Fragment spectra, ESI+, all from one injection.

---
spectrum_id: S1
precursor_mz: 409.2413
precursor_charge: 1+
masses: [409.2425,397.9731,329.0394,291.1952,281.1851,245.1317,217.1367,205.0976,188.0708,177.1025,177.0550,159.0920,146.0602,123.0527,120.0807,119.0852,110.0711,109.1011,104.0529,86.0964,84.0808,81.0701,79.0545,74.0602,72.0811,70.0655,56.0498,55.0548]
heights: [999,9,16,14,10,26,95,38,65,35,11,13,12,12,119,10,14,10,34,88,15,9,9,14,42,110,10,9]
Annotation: Likely formula C18H34N4O5 ([M+Na]+, ion C18H34N4NaO5+). Another ion of the same compound would help confirm this. tR 163 s.
Fragment ions: 409.2425 C18H34N4NaO5+ (precursor); 291.1952 C16H25N3O2+•; 188.0708 C11H10NO2+; 177.1025 C10H13N2O+; 177.0550 C10H9O3+; 159.0920 C10H11N2+; 146.0602 C9H8NO+; 123.0527 C4H8N2NaO+; 120.0807 C8H10N+; 119.0852 C9H11+; 110.0711 C5H8N3+; 109.1011 C8H13+; 86.0964 C5H12N+; 84.0808 C5H10N+; 81.0701 C6H9+; 79.0545 C6H7+; 74.0602 C3H8NO+; 72.0811 C4H10N+; 70.0655 C4H8N+; 56.0498 C3H6N+; 55.0548 C4H7+

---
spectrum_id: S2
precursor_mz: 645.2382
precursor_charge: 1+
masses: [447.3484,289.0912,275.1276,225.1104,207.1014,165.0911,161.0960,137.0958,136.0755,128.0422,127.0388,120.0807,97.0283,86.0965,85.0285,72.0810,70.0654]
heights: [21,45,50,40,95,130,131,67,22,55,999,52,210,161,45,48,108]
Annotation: Fragments with one fitting formula: 120.0807 C8H10N+, 86.0965 C5H12N+, 70.0654 C4H8N+. No confident formula. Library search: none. tR 163 s.

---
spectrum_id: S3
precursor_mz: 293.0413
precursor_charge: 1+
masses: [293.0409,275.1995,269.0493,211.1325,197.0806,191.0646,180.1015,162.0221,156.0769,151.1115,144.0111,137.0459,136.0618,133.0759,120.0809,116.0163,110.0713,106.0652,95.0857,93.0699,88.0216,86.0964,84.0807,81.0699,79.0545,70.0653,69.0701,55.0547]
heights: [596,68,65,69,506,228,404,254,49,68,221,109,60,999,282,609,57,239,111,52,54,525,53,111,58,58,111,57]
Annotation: Fragments with one fitting formula: 95.0857 C7H11+, 93.0699 C7H9+, 86.0964 C5H12N+, 84.0807 C5H10N+, 81.0699 C6H9+, 79.0545 C6H7+, 70.0653 C4H8N+, 69.0701 C5H9+, 55.0547 C4H7+. Candidate ion formulas, none certain: C13H13N2O2S2+ (71% of fragment height). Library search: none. tR 166 s.

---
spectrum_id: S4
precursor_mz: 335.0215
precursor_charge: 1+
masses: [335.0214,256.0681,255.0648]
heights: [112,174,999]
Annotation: Likely formula C15H10O7S ([M+H]+, ion C15H11O7S+). tR 169 s.
Fragment ions: 335.0214 C15H11O7S+ (precursor); 255.0648 C15H11O4+

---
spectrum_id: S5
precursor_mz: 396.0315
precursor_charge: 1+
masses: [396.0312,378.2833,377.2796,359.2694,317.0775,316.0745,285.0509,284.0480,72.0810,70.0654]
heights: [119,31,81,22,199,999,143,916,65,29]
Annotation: Likely formula C15H13N3O6S2 ([M+H]+, ion C15H14N3O6S2+). tR 169 s.
Fragment ions: 396.0312 C15H14N3O6S2+ (precursor); 316.0745 C15H14N3O3S+; 284.0480 C14H10N3O2S+

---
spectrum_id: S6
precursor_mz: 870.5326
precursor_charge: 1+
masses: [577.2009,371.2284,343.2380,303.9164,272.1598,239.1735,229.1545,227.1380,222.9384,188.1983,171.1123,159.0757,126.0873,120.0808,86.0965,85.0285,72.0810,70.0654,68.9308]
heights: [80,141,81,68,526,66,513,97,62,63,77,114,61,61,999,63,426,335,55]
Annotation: Fragments with one fitting formula: 159.0757 C6H11N2O3+, 120.0808 C8H10N+, 86.0965 C5H12N+, 85.0285 C4H5O2+, 72.0810 C4H10N+, 70.0654 C4H8N+. No confident formula. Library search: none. tR 175 s.

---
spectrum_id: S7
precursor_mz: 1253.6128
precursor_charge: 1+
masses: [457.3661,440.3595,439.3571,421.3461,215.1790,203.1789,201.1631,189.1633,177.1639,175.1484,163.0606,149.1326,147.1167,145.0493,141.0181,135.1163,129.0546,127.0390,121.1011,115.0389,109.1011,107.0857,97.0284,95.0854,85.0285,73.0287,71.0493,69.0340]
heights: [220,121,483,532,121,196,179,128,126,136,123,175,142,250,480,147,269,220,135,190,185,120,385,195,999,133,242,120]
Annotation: Tentatively CC1OC(OC2C(OC3CCC4(C)C(CCC5(C)C4CC=C4C6CC(C)(CO)CCC6(C(=O)OC6OC(COC7OC(CO)C(O)C(O)C7O)C(O)C(O)C6OC6OC(CO)C(O)C(O)C6O)CCC45C)C3(C)CO)OCC(O)C2O)C(O)C(O)C1O or a related isomer (C59H96O28, [M+H]+). Class: Prenol lipids. tR 175 s.
Fragment ions: 457.3661 C30H49O3+; 439.3571 C30H47O2+; 421.3461 C30H45O+; 215.1790 C16H23+; 203.1789 C15H23+; 201.1631 C15H21+; 189.1633 C14H21+; 177.1639 C13H21+; 175.1484 C13H19+; 163.0606 C6H11O5+; 149.1326 C11H17+; 147.1167 C11H15+; 145.0493 C6H9O4+; 141.0181 C6H5O4+; 135.1163 C10H15+; 129.0546 C6H9O3+; 127.0390 C6H7O3+; 121.1011 C9H13+; 115.0389 C5H7O3+; 109.1011 C8H13+; 107.0857 C8H11+; 97.0284 C5H5O2+; 95.0854 C7H11+; 85.0285 C4H5O2+; 73.0287 C3H5O2+; 71.0493 C4H7O+; 69.0340 C4H5O+

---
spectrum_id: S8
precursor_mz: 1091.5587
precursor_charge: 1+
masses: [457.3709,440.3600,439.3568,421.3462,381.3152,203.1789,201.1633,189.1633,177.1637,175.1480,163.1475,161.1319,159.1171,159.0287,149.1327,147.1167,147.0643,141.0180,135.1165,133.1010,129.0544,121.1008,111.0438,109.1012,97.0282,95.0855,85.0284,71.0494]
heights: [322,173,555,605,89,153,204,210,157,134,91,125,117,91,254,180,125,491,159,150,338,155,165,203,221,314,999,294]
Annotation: Tentatively Kudzusaponin SA3, CC1OC(OC2C(OC3C(OC4CCC5(C)C(CCC6(C)C5CC=C5C7CC(C)(C)C(O)C(OC8OCC(O)C(O)C8O)C7(C)CCC56C)C4(C)CO)OC(C(=O)O)C(O)C3O)OC(CO)C(O)C2O)C(O)C(O)C1O or a related isomer (C53H86O23, [M+H]+). Class: Prenol lipids. tR 175 s.
Fragment ions: 439.3568 C30H47O2+; 421.3462 C30H45O+; 381.3152 C27H41O+; 203.1789 C15H23+; 201.1633 C15H21+; 189.1633 C14H21+; 177.1637 C13H21+; 175.1480 C13H19+; 163.1475 C12H19+; 161.1319 C12H17+; 159.1171 C12H15+; 159.0287 C6H7O5+; 149.1327 C11H17+; 147.1167 C11H15+; 147.0643 C6H11O4+; 141.0180 C6H5O4+; 135.1165 C10H15+; 133.1010 C10H13+; 129.0544 C6H9O3+; 121.1008 C9H13+; 111.0438 C6H7O2+; 109.1012 C8H13+; 97.0282 C5H5O2+; 95.0855 C7H11+; 85.0284 C4H5O2+; 71.0494 C4H7O+

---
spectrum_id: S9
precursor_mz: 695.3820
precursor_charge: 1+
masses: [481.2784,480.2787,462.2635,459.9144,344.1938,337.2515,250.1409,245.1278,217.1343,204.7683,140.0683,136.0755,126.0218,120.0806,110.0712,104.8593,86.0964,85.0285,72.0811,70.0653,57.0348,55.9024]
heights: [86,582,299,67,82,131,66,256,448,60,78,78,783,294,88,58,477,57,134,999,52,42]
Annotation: Fragments with one fitting formula: 120.0806 C8H10N+, 86.0964 C5H12N+, 85.0285 C4H5O2+, 72.0811 C4H10N+, 70.0653 C4H8N+. No confident formula. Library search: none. tR 178 s.

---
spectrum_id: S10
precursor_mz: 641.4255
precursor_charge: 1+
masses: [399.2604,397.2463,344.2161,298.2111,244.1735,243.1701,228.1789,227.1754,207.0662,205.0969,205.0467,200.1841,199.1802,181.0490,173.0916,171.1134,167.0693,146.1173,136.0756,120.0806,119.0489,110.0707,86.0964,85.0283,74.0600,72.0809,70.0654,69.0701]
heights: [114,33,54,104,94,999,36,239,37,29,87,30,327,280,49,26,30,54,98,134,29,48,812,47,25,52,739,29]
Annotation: Fragments with one fitting formula: 120.0806 C8H10N+, 86.0964 C5H12N+, 72.0809 C4H10N+, 70.0654 C4H8N+. No confident formula. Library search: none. tR 179 s.

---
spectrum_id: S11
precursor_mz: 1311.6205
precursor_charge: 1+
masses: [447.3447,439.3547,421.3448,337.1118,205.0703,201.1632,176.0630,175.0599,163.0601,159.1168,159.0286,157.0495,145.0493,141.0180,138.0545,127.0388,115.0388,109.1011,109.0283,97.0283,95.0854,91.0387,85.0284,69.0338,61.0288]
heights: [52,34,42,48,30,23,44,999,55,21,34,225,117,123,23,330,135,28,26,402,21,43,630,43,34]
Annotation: Fragments with one fitting formula: 115.0388 C5H7O3+, 85.0284 C4H5O2+. No confident formula. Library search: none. tR 180 s.

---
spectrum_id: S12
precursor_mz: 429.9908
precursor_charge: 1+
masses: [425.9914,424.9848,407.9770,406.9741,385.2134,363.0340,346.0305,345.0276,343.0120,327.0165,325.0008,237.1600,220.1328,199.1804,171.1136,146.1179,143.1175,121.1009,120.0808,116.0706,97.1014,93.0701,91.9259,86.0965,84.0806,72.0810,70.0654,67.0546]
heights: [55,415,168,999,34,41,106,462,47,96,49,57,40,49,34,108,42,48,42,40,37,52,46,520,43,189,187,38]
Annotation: Fragments with one fitting formula: 146.1179 C7H16NO2+, 93.0701 C7H9+, 86.0965 C5H12N+, 72.0810 C4H10N+, 70.0654 C4H8N+. No confident formula. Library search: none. tR 180 s.

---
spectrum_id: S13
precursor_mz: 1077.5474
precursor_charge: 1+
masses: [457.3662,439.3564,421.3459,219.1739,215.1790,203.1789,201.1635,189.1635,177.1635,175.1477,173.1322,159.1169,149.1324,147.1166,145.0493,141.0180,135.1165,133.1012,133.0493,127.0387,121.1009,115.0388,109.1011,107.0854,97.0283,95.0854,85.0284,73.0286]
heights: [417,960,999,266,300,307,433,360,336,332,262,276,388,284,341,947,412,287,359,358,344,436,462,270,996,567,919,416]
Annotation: Tentatively CC1(C)CC2C3=CCC4C5(C)CCC(OC6OC(C(=O)O)C(O)C(O)C6OC6OC(CO)C(O)C(O)C6O)C(C)(CO)C5CCC4(C)C3(C)CCC2(C)C(OC2OCC(O)C(OC3OCC(O)C(O)C3O)C2O)C1O or a related isomer (C52H84O23, [M+H]+). tR 182 s.
Fragment ions: 457.3662 C30H49O3+; 439.3564 C30H47O2+; 421.3459 C30H45O+; 219.1739 C15H23O+; 215.1790 C16H23+; 203.1789 C15H23+; 201.1635 C15H21+; 189.1635 C14H21+; 177.1635 C13H21+; 175.1477 C13H19+; 173.1322 C13H17+; 159.1169 C12H15+; 149.1324 C11H17+; 147.1166 C11H15+; 145.0493 C6H9O4+; 141.0180 C6H5O4+; 135.1165 C10H15+; 133.1012 C10H13+; 133.0493 C5H9O4+; 127.0387 C6H7O3+; 121.1009 C9H13+; 115.0388 C5H7O3+; 109.1011 C8H13+; 107.0854 C8H11+; 97.0283 C5H5O2+; 95.0854 C7H11+; 85.0284 C4H5O2+; 73.0286 C3H5O2+

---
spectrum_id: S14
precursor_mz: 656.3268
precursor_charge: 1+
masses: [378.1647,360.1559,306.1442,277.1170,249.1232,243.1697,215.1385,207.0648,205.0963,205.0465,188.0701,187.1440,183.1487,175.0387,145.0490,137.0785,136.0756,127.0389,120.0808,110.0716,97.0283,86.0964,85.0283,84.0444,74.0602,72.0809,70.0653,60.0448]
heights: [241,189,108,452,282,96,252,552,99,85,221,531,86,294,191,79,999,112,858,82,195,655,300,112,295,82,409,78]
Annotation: Fragments with one fitting formula: 120.0808 C8H10N+, 86.0964 C5H12N+, 85.0283 C4H5O2+, 84.0444 C4H6NO+, 74.0602 C3H8NO+, 72.0809 C4H10N+, 70.0653 C4H8N+, 60.0448 C2H6NO+. No confident formula. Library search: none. tR 183 s.

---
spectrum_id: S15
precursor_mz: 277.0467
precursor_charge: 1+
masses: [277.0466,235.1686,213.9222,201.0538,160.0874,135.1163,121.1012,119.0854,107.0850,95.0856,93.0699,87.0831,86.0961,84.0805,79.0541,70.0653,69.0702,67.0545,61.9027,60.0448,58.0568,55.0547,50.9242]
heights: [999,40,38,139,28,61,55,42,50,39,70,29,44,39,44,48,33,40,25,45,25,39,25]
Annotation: Fragments with one fitting formula: 121.1012 C9H13+, 119.0854 C9H11+, 107.0850 C8H11+, 95.0856 C7H11+, 93.0699 C7H9+, 86.0961 C5H12N+, 84.0805 C5H10N+, 79.0541 C6H7+, 70.0653 C4H8N+, 69.0702 C5H9+, 67.0545 C5H7+, 60.0448 C2H6NO+, 55.0547 C4H7+. No confident formula. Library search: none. tR 186 s.

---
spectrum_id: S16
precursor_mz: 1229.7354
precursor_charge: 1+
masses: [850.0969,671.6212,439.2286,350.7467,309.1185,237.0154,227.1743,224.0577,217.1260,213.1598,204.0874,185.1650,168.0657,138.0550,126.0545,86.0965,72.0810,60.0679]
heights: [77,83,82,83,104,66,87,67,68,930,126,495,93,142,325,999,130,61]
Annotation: Fragments with one fitting formula: 168.0657 C8H10NO3+, 86.0965 C5H12N+, 72.0810 C4H10N+. No confident formula. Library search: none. tR 189 s.

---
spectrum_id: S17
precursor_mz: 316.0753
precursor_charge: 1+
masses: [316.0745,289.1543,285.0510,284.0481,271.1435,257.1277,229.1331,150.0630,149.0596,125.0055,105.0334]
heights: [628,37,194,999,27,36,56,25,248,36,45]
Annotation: Likely formula C15H13N3O3S ([M+H]+, ion C15H14N3O3S+). tR 189 s.
Chance of each structure for C15H13N3O3S [M+H]+: COC(=O)Nc1nc2cc(Sc3ccc(O)cc3)ccc2[nH]1, p=0.30; Oxfendazole, COC(=O)Nc1nc2ccc([S+]([O-])c3ccccc3)cc2[nH]1, p=0.19; none of these, p=0.51
Fragment ions: 316.0745 C15H14N3O3S+ (precursor); 284.0481 C14H10N3O2S+; 149.0596 C9H9O2+; 105.0334 C7H5O+

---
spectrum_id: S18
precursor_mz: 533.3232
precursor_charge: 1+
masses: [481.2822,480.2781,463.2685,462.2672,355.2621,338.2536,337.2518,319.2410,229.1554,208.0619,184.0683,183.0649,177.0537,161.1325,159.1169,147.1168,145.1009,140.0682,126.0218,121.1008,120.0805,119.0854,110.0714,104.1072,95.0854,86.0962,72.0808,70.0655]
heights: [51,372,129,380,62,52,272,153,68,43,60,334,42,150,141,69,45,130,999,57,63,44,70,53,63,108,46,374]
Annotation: Tentatively taurohyocholic acid, CC(CCC(=O)NCCS(=O)(=O)O)C1CCC2C3C(O)C(O)C4CC(O)CCC4(C)C3CCC12C or a related isomer (C26H45NO7S, [M+NH4]+). Class: Steroids and steroid derivatives. tR 189 s.
Chance of each structure for C26H45NO7S [M+NH4]+: CC(CCC(=O)NCCS(=O)(=O)O)C1CCC2C3(O)CCC4CC(O)CCC4(C)C3CC(O)C12C, p=0.13; CC1CC(O)CC2CC(O)C3C(CC(O)C4(C)C(C(C)CCC(=O)NCCS(=O)(=O)O)CCC34)C12, p=0.05; taurohyocholic acid, CC(CCC(=O)NCCS(=O)(=O)O)C1CCC2C3C(O)C(O)C4CC(O)CCC4(C)C3CCC12C, p=0.04; CC(CCC(=O)NCCS(=O)(=O)O)C1CCC2(O)C3C(O)CC4CC(O)CCC4(C)C3CCC12C, p=0.03; none of these, p=0.75
Fragment ions: 480.2781 C26H42NO5S+; 462.2672 C26H40NO4S+; 355.2621 C24H35O2+; 229.1554 C11H21N2O3+; 183.0649 C9H11O4+; 177.0537 C10H9O3+; 161.1325 C12H17+; 159.1169 C12H15+; 147.1168 C11H15+; 145.1009 C11H13+; 126.0218 C2H8NO3S+; 121.1008 C9H13+; 120.0805 C8H10N+; 119.0854 C9H11+; 104.1072 C5H14NO+; 95.0854 C7H11+; 86.0962 C5H12N+; 72.0808 C4H10N+; 70.0655 C4H8N+

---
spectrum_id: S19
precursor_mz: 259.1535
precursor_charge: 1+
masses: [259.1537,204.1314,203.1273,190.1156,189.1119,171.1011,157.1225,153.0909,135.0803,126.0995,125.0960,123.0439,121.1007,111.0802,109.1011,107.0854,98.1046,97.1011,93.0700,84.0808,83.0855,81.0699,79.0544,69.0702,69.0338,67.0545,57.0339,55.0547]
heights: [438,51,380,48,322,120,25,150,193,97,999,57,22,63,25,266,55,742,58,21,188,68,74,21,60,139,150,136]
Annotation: Likely formula C13H22O5 ([M+H]+, ion C13H23O5+). tR 191 s.
Chance of each structure for C13H22O5 [M+H]+: COC(=O)CCCCCCCC(=O)OCC1CO1 (in silico), p=0.05; 9-[(3-methyloxiran-2-yl)methoxy]-9-oxononanoic acid, CC1OC1COC(=O)CCCCCCCC(=O)O, p=0.04; 10-(oxiran-2-ylmethoxy)-10-oxodecanoic acid, O=C(O)CCCCCCCCC(=O)OCC1CO1, p=0.03; none of these, p=0.88
Fragment ions: 259.1537 C13H23O5+ (precursor); 203.1273 C10H19O4+; 189.1119 C9H17O4+; 171.1011 C9H15O3+; 153.0909 C9H13O2+; 135.0803 C9H11O+; 125.0960 C8H13O+; 123.0439 C7H7O2+; 111.0802 C7H11O+; 107.0854 C8H11+; 97.1011 C7H13+; 93.0700 C7H9+; 83.0855 C6H11+; 81.0699 C6H9+; 79.0544 C6H7+; 69.0338 C4H5O+; 67.0545 C5H7+; 57.0339 C3H5O+; 55.0547 C4H7+

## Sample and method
Sample origin: Mus musculus
Acquired on: Q Exactive
Study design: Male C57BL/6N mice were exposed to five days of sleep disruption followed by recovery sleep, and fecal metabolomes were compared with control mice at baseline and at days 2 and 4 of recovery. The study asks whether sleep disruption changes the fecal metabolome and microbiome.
Method: C18 UHPLC, Q Exactive, positive mode
Material: feces
Strain: C57BL/6N
Dataset: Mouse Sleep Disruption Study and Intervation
Keywords: Sleep Disruption
